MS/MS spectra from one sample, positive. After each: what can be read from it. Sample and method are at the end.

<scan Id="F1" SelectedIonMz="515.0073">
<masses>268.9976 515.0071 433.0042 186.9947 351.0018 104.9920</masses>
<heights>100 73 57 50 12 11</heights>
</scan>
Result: Reads as salt cluster ion (C12H18O12Na7+). Observed at 0.4 min.

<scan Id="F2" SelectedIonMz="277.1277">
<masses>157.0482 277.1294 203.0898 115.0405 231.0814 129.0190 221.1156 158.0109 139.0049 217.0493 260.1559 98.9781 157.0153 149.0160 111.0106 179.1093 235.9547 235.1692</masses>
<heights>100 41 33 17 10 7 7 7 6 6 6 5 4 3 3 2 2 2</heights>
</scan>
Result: Ion formula C12H21O7+; adduct and structure open. A better scan would help confirm this. Observed at 0.5 min.

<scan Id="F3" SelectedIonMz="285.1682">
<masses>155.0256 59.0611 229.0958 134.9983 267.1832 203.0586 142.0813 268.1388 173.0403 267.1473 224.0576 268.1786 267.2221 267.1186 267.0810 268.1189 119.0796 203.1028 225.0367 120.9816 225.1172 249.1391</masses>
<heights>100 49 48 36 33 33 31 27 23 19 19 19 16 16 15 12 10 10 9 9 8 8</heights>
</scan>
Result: Small ions: 59.0611 C2H7N2+. Observed at 0.4 min.

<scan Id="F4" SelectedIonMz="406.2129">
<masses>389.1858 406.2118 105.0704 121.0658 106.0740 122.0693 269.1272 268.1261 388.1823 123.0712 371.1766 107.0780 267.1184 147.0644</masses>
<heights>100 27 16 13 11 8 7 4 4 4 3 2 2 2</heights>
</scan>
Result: Best ion formula, uncertain: C22H30NO6+. The selected precursor is its M+2 isotope peak. Observed at 0.6 min.

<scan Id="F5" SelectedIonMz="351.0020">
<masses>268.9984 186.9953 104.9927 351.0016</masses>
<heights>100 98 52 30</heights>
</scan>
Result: Reads as salt cluster ion (C8H12O8Na5+). Observed at 0.4 min.

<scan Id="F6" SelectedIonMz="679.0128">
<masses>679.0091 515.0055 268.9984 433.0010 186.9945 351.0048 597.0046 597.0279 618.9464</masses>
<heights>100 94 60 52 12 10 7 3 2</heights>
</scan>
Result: Reads as salt cluster ion (C16H24O16Na9+). Observed at 0.4 min.

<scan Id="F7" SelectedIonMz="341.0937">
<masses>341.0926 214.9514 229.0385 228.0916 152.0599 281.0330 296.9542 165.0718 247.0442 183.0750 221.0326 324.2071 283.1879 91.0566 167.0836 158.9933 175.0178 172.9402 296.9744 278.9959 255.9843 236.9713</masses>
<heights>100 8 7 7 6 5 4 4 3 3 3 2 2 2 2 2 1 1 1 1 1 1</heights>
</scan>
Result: Ion C19H18O4P+, likely [M+H]+ of C19H17O4P; structure open. Observed at 0.1 min.

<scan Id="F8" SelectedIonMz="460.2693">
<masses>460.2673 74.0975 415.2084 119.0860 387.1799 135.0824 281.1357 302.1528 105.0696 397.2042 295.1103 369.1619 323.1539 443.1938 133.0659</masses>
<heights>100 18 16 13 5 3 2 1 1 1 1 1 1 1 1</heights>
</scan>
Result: Small ions: 119.0860 C9H11+, 105.0696 C8H9+, 74.0975 C4H12N+. Observed at 0.6 min.

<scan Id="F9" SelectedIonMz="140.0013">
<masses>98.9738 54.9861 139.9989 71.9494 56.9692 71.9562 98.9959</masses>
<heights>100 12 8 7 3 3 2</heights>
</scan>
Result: Likely inorganic or metal-containing ion. Observed at 0.1 min.

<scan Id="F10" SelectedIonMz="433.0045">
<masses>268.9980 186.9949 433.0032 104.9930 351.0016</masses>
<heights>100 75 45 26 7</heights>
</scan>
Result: Reads as salt cluster ion (C10H15O10Na6+). Observed at 0.4 min.

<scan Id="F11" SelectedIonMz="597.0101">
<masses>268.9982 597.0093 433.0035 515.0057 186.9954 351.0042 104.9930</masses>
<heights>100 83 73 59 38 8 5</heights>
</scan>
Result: Reads as salt cluster ion (C14H21O14Na8+). Observed at 0.4 min.

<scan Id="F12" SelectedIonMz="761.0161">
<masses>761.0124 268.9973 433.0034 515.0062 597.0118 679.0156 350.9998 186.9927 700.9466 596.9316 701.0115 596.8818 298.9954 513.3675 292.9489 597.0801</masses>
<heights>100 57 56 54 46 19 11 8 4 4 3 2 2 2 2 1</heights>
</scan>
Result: Reads as salt cluster ion (C18H27O18Na10+). Observed at 0.4 min.

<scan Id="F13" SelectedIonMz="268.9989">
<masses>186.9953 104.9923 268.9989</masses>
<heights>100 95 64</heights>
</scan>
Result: Reads as salt cluster ion (C6H9O6Na4+). Observed at 0.4 min.

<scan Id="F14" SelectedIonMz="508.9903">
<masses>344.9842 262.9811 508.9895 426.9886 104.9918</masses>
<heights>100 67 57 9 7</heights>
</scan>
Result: Likely inorganic or metal-containing ion. Observed at 0.4 min.

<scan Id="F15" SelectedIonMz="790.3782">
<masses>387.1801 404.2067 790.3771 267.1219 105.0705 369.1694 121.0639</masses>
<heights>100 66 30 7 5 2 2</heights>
<annotation>"C22H27O6+" "C22H30NO6+" "C44H56NO12+ precursor" "C14H19O5+" "C8H9+" "" ""</annotation>
</scan>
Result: Ion C44H56NO12+, likely [2M+NH4]+ of C22H26O6; structure open. This ion alone may not settle the call. Observed at 0.6 min.

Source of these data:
Run details: material: lipid standards; run type: standard; method: positive mode
Data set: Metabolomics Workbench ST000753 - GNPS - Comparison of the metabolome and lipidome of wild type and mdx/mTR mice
Keywords: Metabolomics Workbench, ST000753, MS analysis
MassIVE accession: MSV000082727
